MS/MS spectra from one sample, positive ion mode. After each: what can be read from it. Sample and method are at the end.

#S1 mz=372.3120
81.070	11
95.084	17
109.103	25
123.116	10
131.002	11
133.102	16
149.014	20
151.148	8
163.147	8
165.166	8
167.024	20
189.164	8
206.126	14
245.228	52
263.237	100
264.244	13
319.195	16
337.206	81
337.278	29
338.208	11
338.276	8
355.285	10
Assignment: Likely formula C21H38O4 ([M+NH4]+, ion C21H42NO4+). Confidence 0.96. Elutes at 552 s.
Fragment ions: 81.070 C6H9+; 95.084 C7H11+; 109.103 C8H13+; 123.116 C9H15+; 133.102 C10H13+; 151.148 C11H19+; 163.147 C12H19+; 165.166 C12H21+; 189.164 C14H21+; 245.228 C18H29+; 263.237 C18H31O+; 337.278 C21H37O3+; 355.285 C21H39O4+

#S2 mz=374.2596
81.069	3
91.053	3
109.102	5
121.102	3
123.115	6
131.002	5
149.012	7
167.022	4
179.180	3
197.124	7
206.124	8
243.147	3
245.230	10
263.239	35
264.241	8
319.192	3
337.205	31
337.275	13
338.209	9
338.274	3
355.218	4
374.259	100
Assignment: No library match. No confident formula. Low-mass fragments fit 109.102 C8H13+. Elutes at 554 s.

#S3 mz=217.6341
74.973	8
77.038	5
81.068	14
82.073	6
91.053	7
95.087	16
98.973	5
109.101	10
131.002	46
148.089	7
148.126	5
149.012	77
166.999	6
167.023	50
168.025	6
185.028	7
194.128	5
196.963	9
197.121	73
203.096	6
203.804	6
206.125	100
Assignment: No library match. No confident formula. Elutes at 554 s.

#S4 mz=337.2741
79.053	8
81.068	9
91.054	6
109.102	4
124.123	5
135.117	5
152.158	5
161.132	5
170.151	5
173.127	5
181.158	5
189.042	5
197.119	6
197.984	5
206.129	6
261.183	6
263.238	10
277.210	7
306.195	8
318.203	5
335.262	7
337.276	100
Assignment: Tentatively the lipid MG 18:2 (C21H38O4, [M+H-H2O]+). Elutes at 555 s.

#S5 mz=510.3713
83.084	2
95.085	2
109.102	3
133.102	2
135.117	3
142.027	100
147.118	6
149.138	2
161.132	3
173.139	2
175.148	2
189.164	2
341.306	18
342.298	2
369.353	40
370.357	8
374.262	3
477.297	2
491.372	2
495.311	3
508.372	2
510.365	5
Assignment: Likely CC(C)CCCC(C)C1CCC2C3CC=C4CC(OP(=O)(O)OCCN)CCC4(C)C3CCC12C or a close isomer (C29H52NO4P, [M+H]+). Confidence 0.75. Elutes at 555 s.
Candidates for C29H52NO4P [M+H]+, with the chance of each: CC(C)CCCC(C)C1CCC2C3CC=C4CC(OP(=O)(O)OCCN)CCC4(C)C3CCC12C (35%); not listed (65%)
Fragment ions: 142.027 C2H9NO4P+; 147.118 C11H15+; 369.353 C27H45+

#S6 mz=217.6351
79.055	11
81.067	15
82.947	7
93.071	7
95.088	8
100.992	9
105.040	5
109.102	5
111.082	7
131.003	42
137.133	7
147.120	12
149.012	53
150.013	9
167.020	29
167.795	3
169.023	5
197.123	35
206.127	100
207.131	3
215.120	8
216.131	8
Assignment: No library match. No confident formula. Elutes at 558 s.

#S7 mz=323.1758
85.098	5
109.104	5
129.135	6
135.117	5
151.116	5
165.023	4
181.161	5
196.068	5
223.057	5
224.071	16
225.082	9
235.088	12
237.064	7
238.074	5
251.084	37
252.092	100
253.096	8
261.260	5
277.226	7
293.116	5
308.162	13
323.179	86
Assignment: Likely formula C20H22N2O2 ([M+H]+, ion C20H23N2O2+). Confidence 0.75. Elutes at 558 s.
Candidates for C20H22N2O2 [M+H]+, with the chance of each: 1-(methylamino)-4-(pentylamino)anthracene-9,10-dione, CCCCCNc1ccc(NC)c2c1C(=O)c1ccccc1C2=O (38%); 1,4-bis(propylamino)anthracene-9,10-dione, CCCNc1ccc(NCCC)c2c1C(=O)c1ccccc1C2=O (6%); 1,8-bis(propylamino)anthracene-9,10-dione, CCCNc1cccc2c1C(=O)c1c(NCCC)cccc1C2=O (4%); 1-(propan-2-ylamino)-4-(propylamino)anthracene-9,10-dione, CCCNc1ccc(NC(C)C)c2c1C(=O)c1ccccc1C2=O (3%); not listed (49%)
Fragment ions: 135.117 C10H15+; 224.071 C14H10NO2+; 235.088 C15H11N2O+; 237.064 C14H9N2O2+; 251.084 C15H11N2O2+; 323.179 C20H23N2O2+ (precursor)

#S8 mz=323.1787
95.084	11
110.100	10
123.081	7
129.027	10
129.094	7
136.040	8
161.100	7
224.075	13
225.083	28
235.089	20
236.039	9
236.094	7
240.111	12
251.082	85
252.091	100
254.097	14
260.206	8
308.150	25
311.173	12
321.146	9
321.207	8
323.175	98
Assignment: Best ion formula, uncertain: C20H23N2O2+. Confidence 0.58. Elutes at 559 s.
Candidates for C20H22N2O2 [M+H]+, with the chance of each: 1-(methylamino)-4-(pentylamino)anthracene-9,10-dione, CCCCCNc1ccc(NC)c2c1C(=O)c1ccccc1C2=O (38%); not listed (62%)
Fragment ions: 95.084 C7H11+; 123.081 C8H11O+; 136.040 C7H6NO2+; 235.089 C15H11N2O+; 251.082 C15H11N2O2+; 323.175 C20H23N2O2+ (precursor)

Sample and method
Organism: Mus musculus
Acquired on: maXis
Preparation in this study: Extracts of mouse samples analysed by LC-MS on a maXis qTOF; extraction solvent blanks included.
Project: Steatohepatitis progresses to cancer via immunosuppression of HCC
Keywords: HCC, NAFLD, NASH
